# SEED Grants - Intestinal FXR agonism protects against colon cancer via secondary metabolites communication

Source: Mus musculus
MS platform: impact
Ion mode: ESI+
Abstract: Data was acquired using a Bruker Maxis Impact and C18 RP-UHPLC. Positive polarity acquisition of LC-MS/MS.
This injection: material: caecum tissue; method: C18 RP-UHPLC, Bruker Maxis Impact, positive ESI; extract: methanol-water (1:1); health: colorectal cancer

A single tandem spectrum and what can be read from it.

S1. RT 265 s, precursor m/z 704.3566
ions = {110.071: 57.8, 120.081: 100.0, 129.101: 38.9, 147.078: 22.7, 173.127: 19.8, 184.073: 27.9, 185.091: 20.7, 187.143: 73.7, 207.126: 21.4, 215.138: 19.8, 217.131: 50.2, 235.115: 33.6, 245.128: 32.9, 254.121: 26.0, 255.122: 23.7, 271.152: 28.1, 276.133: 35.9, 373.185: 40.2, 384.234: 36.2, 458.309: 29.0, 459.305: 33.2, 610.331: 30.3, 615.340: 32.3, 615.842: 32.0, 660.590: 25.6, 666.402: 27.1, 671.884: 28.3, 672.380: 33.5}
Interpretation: Small ions: 120.081 C8H10N+, 110.071 C5H8N3+. Often a marker: 120.081 (phenylalanine immonium), 110.071 (histidine immonium); isomers are possible. No formula scored well. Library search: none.
